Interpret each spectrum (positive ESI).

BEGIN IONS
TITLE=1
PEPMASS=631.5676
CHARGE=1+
67.0540 16 C5H7+
77.0137 13
109.1011 18 C8H13+
383.1716 16
631.5656 100 C41H75O4+ (precursor)
END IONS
Best ion formula, uncertain: C41H75O4+.

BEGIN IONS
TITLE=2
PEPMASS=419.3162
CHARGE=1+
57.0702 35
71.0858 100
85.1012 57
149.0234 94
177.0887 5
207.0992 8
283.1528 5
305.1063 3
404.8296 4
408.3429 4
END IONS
Formula candidates: C26H43O4+, score 0.85. The first would be C26H42O4 as [M+H]+. Under C26H43O4+: peaks explained: 149.0234 C8H5O3+, 85.1012 C6H13+, 71.0858 C5H11+, 57.0702 C4H9+.

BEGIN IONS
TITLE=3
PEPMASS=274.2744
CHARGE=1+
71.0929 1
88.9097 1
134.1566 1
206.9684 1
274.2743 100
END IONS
Composition C16H36NO2+; not identified further.

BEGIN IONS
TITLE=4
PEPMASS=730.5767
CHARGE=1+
51.9998 4
58.8906 3
81.0704 4
145.8528 4
210.0901 5 C7H17NO4P+
318.1123 4
339.2892 100 C21H39O3+
351.6569 5
392.2929 31 C20H43NO4P+
589.5594 6
END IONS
Tentatively the lipid PE O-36:2 (C41H80NO7P, [M+H]+).

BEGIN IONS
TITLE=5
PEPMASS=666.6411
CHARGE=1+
101.9489 5
102.1279 19 C6H16N+
133.0685 5
307.1799 5
311.2947 100 C20H39O2+
666.6401 54 C42H84NO4+ (precursor)
END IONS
Best ion formula, uncertain: C42H84NO4+. Likely class: Fatty Acyls.
Possible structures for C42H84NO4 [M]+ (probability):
  dimethylbis[2-(octadecanoyloxy)ethyl]azanium, CCCCCCCCCCCCCCCCCC(=O)OCC[N+](C)(C)CCOC(=O)CCCCCCCCCCCCCCCCC (0.30)
  none of these (0.70)

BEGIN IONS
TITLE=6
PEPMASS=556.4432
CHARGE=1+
63.0935 8
89.0598 93 C4H9O2+
93.8741 10
133.0860 100 C6H13O3+
177.1125 55 C8H17O4+
265.1629 10
371.2273 62 C16H35O9+
505.5329 11
525.3956 11
542.2905 12
END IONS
[M+NH4]+ of C28H58O9; probably Octaethylene glycol monododecyl ether, CCCCCCCCCCCCOCCOCCOCCOCCOCCOCCOCCOCCO or a near isomer. Likely class: Organooxygen compounds.
Possible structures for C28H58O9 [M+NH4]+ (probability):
  Octaethylene glycol monododecyl ether, CCCCCCCCCCCCOCCOCCOCCOCCOCCOCCOCCOCCO (0.74)
  none of these (0.26)

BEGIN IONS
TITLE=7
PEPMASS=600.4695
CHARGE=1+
86.0075 8
89.0599 100 C4H9O2+
133.0862 96 C6H13O3+
177.1126 40 C8H17O4+
221.1393 13 C10H21O5+
262.2545 12 C18H32N+
369.7182 10
415.2542 38 C18H39O10+
576.1853 11
END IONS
[M+NH4]+ of C30H62O10; probably Polidocanol, CCCCCCCCCCCCOCCOCCOCCOCCOCCOCCOCCOCCOCCO or a near isomer. Likely class: Organooxygen compounds.
Possible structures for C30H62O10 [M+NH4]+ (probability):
  Polidocanol, CCCCCCCCCCCCOCCOCCOCCOCCOCCOCCOCCOCCOCCO (0.71)
  none of these (0.29)

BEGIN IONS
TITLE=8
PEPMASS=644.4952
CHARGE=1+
75.0117 8
89.0599 100 C4H9O2+
133.0863 74 C6H13O3+
149.9676 10
177.1119 40 C8H17O4+
335.6929 12
425.2152 12
459.2786 20 C20H43O11+
END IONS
C32H70NO11+; most likely C32H66O11 as [M+NH4]+. No structure assigned. Likely class: Organooxygen compounds.
Possible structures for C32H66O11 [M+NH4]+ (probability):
  CCCCCCCCCCCCOCCOCCOCCOCCOCCOCCOCCOCCOCCOCCO (0.37)
  CC(C)CC(C)CC(CC(C)C)OCCOCCOCCOCCOCCOCCOCCOCCOCCOCCO (0.06)
  CCCCCCCCCCC(C)OCCOCCOCCOCCOCCOCCOCCOCCOCCOCCO (in silico) (0.04)
  none of these (0.53)

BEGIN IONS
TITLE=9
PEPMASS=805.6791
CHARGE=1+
184.0734 100 C5H15NO4P+
185.0775 3
186.0778 3
375.0049 3
460.3303 3
497.5542 3
567.4068 3
634.0543 3
682.6508 3
791.3608 3
END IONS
Best ion formula, uncertain: C45H94N2O7P+.

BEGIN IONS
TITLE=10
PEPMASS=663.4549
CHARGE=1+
439.2033 15 C26H32O4P+
495.1960 4
495.2670 100 C30H40O4P+
551.3293 95 C34H48O4P+
607.2995 3
607.3912 43 C38H56O4P+
663.4525 11 C42H64O4P+ (precursor)
END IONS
[M+H]+ of C42H63O4P, probably Tris(2,4-di-tert-butylphenyl)phosphate, CC(C)(C)c1ccc(OP(=O)(Oc2ccc(C(C)(C)C)cc2C(C)(C)C)Oc2ccc(C(C)(C)C)cc2C(C)(C)C)c(C(C)(C)C)c1. Likely class: Organic phosphoric acids and derivatives.
Possible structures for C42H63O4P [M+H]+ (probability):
  Tris(2,4-di-tert-butylphenyl)phosphate, CC(C)(C)c1ccc(OP(=O)(Oc2ccc(C(C)(C)C)cc2C(C)(C)C)Oc2ccc(C(C)(C)C)cc2C(C)(C)C)c(C(C)(C)C)c1 (0.80)
  tris(3,5-ditert-butylphenyl) phosphate, CC(C)(C)c1cc(OP(=O)(Oc2cc(C(C)(C)C)cc(C(C)(C)C)c2)Oc2cc(C(C)(C)C)cc(C(C)(C)C)c2)cc(C(C)(C)C)c1 (0.04)
  none of these (0.16)

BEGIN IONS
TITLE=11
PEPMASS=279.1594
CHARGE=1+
57.0703 4 C4H9+
149.0235 100 C8H5O3+
167.0339 2
180.9043 2
END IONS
C16H23O4+; most likely C16H22O4 as [M+H]+. No structure assigned. Likely class: Benzene and substituted derivatives.
Possible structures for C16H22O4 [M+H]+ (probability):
  Diisobutyl phthalate, CC(C)COC(=O)c1ccccc1C(=O)OCC(C)C (0.30)
  Dibutyl phthalate, CCCCOC(=O)c1ccccc1C(=O)OCCCC (0.09)
  Octyl hydrogen phthalate, CCCCCCCCOC(=O)c1ccccc1C(=O)O (0.09)
  none of these (0.52)

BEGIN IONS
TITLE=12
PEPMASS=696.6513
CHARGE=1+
50.9638 5
55.9873 5
90.8594 5
124.9726 6
286.8082 6
295.3137 7
311.2953 100 C20H39O2+
696.6493 28 C43H86NO5+ (precursor)
END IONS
Best ion formula, uncertain: C43H86NO5+.
Possible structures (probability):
  2-hydroxyethyl-methyl-bis(2-octadecanoyloxyethyl)azanium, CCCCCCCCCCCCCCCCCC(=O)OCC[N+](C)(CCO)CCOC(=O)CCCCCCCCCCCCCCCCC as [M]+ (0.30)
  CCCCCCCCCCCCCCCCCC(=O)OCCN(CCCO)CCOC(=O)CCCCCCCCCCCCCCCCC as [M+H]+ (0.04)
  none of these (0.66)

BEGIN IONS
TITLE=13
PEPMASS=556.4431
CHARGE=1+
89.0598 88 C4H9O2+
89.8684 10
133.0860 100 C6H13O3+
164.8470 8
177.1123 38 C8H17O4+
371.2274 53 C16H35O9+
END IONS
[M+NH4]+ of C28H58O9; probably Octaethylene glycol monododecyl ether, CCCCCCCCCCCCOCCOCCOCCOCCOCCOCCOCCOCCO or a near isomer. Likely class: Organooxygen compounds.
Possible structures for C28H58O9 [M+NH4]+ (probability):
  Octaethylene glycol monododecyl ether, CCCCCCCCCCCCOCCOCCOCCOCCOCCOCCOCCOCCO (0.75)
  none of these (0.25)

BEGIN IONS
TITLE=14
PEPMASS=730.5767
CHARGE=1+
109.1012 11 C8H13+
112.8539 11
251.7239 10
339.2880 100
367.3215 94 C23H43O3+
392.2938 39
541.5024 14
END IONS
Composition C41H81NO7P+; not identified further. Likely class: Glycerophospholipids. This scan alone may not settle the call.

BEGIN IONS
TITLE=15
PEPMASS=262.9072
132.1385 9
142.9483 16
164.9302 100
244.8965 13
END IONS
Reads as inorganic or metal-containing ion.

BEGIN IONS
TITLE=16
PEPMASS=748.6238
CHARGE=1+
184.0735 100 C5H15NO4P+
748.6220 2 C42H87NO7P+ (precursor)
END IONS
Probably PC O-34:0, C42H86NO7P, as [M+H]+.

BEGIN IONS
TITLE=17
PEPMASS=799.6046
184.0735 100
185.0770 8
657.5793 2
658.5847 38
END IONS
Composition C45H85NO8P+; not identified further. Likely class: Glycerophospholipids. The selected precursor is its M+1 isotope peak.

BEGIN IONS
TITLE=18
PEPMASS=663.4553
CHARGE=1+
74.0663 2
153.9285 3
339.2900 4
439.2027 10 C26H32O4P+
495.2664 93 C30H40O4P+
522.3808 3
551.2440 4
551.3284 100 C34H48O4P+
607.3904 45 C38H56O4P+
663.4537 12 C42H64O4P+ (precursor)
END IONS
[M+H]+ of C42H63O4P, probably Tris(2,4-di-tert-butylphenyl)phosphate, CC(C)(C)c1ccc(OP(=O)(Oc2ccc(C(C)(C)C)cc2C(C)(C)C)Oc2ccc(C(C)(C)C)cc2C(C)(C)C)c(C(C)(C)C)c1. Likely class: Organic phosphoric acids and derivatives.
Possible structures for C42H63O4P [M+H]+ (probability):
  Tris(2,4-di-tert-butylphenyl)phosphate, CC(C)(C)c1ccc(OP(=O)(Oc2ccc(C(C)(C)C)cc2C(C)(C)C)Oc2ccc(C(C)(C)C)cc2C(C)(C)C)c(C(C)(C)C)c1 (0.80)
  tris(3,5-ditert-butylphenyl) phosphate, CC(C)(C)c1cc(OP(=O)(Oc2cc(C(C)(C)C)cc(C(C)(C)C)c2)Oc2cc(C(C)(C)C)cc(C(C)(C)C)c2)cc(C(C)(C)C)c1 (0.04)
  none of these (0.16)

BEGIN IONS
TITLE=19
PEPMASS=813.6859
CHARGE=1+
184.0735 100 C5H15NO4P+
END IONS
Probably SM 42:2;O2, C47H93N2O6P, as [M+H]+.

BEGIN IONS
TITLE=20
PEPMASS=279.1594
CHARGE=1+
57.0702 5 C4H9+
149.0236 100 C8H5O3+
167.0337 2
END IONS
Tentatively MEHP, CCCCC(CC)COC(=O)c1ccccc1C(=O)O (C16H22O4, [M+H]+). Likely class: Benzene and substituted derivatives.
Possible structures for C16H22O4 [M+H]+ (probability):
  MEHP, CCCCC(CC)COC(=O)c1ccccc1C(=O)O (0.65)
  Octyl hydrogen phthalate, CCCCCCCCOC(=O)c1ccccc1C(=O)O (0.04)
  none of these (0.31)

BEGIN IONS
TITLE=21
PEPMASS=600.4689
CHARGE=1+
63.9310 7
89.0598 75 C4H9O2+
133.0864 100 C6H13O3+
174.8731 9
177.1122 34 C8H17O4+
186.1664 8
386.8393 10
404.8477 19
415.2522 38
END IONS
[M+NH4]+ of C30H62O10; probably Polidocanol, CCCCCCCCCCCCOCCOCCOCCOCCOCCOCCOCCOCCOCCO or a near isomer. Likely class: Organooxygen compounds.
Possible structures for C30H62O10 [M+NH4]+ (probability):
  Polidocanol, CCCCCCCCCCCCOCCOCCOCCOCCOCCOCCOCCOCCOCCO (0.71)
  none of these (0.29)

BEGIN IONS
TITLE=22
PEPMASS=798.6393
184.0736 100 C5H15NO4P+
303.2210 3
657.5825 42 C43H77O4+
658.5845 4
END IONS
Best ion formula, uncertain: C46H89NO7P+.

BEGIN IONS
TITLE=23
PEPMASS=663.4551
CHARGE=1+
238.1114 3
306.9099 3
439.2039 14 C26H32O4P+
495.2674 100 C30H40O4P+
551.3293 97 C34H48O4P+
607.3913 58 C38H56O4P+
663.4525 13 C42H64O4P+ (precursor)
END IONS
[M+H]+ of C42H63O4P, probably Tris(2,4-di-tert-butylphenyl)phosphate, CC(C)(C)c1ccc(OP(=O)(Oc2ccc(C(C)(C)C)cc2C(C)(C)C)Oc2ccc(C(C)(C)C)cc2C(C)(C)C)c(C(C)(C)C)c1. Likely class: Organic phosphoric acids and derivatives.
Possible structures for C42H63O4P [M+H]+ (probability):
  Tris(2,4-di-tert-butylphenyl)phosphate, CC(C)(C)c1ccc(OP(=O)(Oc2ccc(C(C)(C)C)cc2C(C)(C)C)Oc2ccc(C(C)(C)C)cc2C(C)(C)C)c(C(C)(C)C)c1 (0.80)
  tris(3,5-ditert-butylphenyl) phosphate, CC(C)(C)c1cc(OP(=O)(Oc2cc(C(C)(C)C)cc(C(C)(C)C)c2)Oc2cc(C(C)(C)C)cc(C(C)(C)C)c2)cc(C(C)(C)C)c1 (0.04)
  none of these (0.16)

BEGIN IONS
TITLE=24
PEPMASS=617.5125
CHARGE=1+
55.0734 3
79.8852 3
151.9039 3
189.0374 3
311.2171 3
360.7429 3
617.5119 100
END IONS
Composition C37H70NaO5+; not identified further. This ion alone may not settle the call.

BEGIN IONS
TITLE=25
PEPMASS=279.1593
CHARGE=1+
57.0703 5 C4H9+
149.0235 100 C8H5O3+
167.0342 2
205.0864 2
END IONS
Tentatively MEHP, CCCCC(CC)COC(=O)c1ccccc1C(=O)O (C16H22O4, [M+H]+). Likely class: Benzene and substituted derivatives.
Possible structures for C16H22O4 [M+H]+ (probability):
  MEHP, CCCCC(CC)COC(=O)c1ccccc1C(=O)O (0.65)
  Octyl hydrogen phthalate, CCCCCCCCOC(=O)c1ccccc1C(=O)O (0.04)
  none of these (0.31)

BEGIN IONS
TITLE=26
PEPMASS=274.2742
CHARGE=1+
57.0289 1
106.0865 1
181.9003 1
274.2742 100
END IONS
Composition C16H36NO2+; not identified further.

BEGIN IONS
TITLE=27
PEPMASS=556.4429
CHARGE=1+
79.9951 9
89.0601 81 C4H9O2+
133.0862 100 C6H13O3+
138.0408 8
177.1129 51 C8H17O4+
371.2294 66 C16H35O9+
378.6841 10
417.2161 10
477.3405 10
END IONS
[M+NH4]+ of C28H58O9; probably Octaethylene glycol monododecyl ether, CCCCCCCCCCCCOCCOCCOCCOCCOCCOCCOCCOCCO or a near isomer. Likely class: Organooxygen compounds.
Possible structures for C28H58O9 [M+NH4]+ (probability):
  Octaethylene glycol monododecyl ether, CCCCCCCCCCCCOCCOCCOCCOCCOCCOCCOCCOCCO (0.74)
  none of these (0.26)

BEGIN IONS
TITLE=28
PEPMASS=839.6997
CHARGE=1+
184.0734 100 C5H15NO4P+
418.4492 4
576.8319 3
769.5497 3
END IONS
Probably SM 44:3;O2, C49H95N2O6P, as [M+H]+.

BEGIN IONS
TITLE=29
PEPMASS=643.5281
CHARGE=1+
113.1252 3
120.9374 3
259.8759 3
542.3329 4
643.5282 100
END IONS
Composition C39H72NaO5+; not identified further. This ion alone may not settle the call.

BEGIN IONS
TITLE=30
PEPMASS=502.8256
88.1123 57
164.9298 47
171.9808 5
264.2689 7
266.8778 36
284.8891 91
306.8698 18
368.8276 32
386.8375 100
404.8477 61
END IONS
Reads as inorganic or metal-containing ion.

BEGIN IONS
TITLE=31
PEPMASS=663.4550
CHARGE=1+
329.8466 2
439.2021 13 C26H32O4P+
495.2654 100 C30H40O4P+
503.1710 2
551.3286 75 C34H48O4P+
607.3925 38 C38H56O4P+
663.4528 9 C42H64O4P+ (precursor)
END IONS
[M+H]+ of C42H63O4P, probably Tris(2,4-di-tert-butylphenyl)phosphate, CC(C)(C)c1ccc(OP(=O)(Oc2ccc(C(C)(C)C)cc2C(C)(C)C)Oc2ccc(C(C)(C)C)cc2C(C)(C)C)c(C(C)(C)C)c1. Likely class: Organic phosphoric acids and derivatives.
Possible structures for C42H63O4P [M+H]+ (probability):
  Tris(2,4-di-tert-butylphenyl)phosphate, CC(C)(C)c1ccc(OP(=O)(Oc2ccc(C(C)(C)C)cc2C(C)(C)C)Oc2ccc(C(C)(C)C)cc2C(C)(C)C)c(C(C)(C)C)c1 (0.80)
  tris(3,5-ditert-butylphenyl) phosphate, CC(C)(C)c1cc(OP(=O)(Oc2cc(C(C)(C)C)cc(C(C)(C)C)c2)Oc2cc(C(C)(C)C)cc(C(C)(C)C)c2)cc(C(C)(C)C)c1 (0.04)
  none of these (0.16)

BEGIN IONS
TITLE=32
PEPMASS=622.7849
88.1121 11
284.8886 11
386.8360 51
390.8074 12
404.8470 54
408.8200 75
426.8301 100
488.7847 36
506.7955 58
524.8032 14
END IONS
Reads as inorganic or metal-containing ion.

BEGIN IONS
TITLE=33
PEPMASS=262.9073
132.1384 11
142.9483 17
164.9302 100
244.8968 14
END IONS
Reads as inorganic or metal-containing ion.

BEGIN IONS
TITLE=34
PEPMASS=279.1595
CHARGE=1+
57.0703 4 C4H9+
149.0236 100 C8H5O3+
180.9038 4
205.0862 2
END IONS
C16H23O4+; most likely C16H22O4 as [M+H]+. No structure assigned. Likely class: Benzene and substituted derivatives.
Possible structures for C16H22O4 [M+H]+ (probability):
  Dibutyl phthalate, CCCCOC(=O)c1ccccc1C(=O)OCCCC (0.47)
  Octyl hydrogen phthalate, CCCCCCCCOC(=O)c1ccccc1C(=O)O (0.10)
  Diisobutyl phthalate, CC(C)COC(=O)c1ccccc1C(=O)OCC(C)C (0.06)
  none of these (0.37)

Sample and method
Organism or sample type: Homo sapiens
Acquired on: Thermo Q Exactive Orbitrap
Extract: butanol-methanol (1:1)
Method: positive polarity, reversed-phase C18
Material: LNCaP AI cells
Strain: LNCaP AI
Sample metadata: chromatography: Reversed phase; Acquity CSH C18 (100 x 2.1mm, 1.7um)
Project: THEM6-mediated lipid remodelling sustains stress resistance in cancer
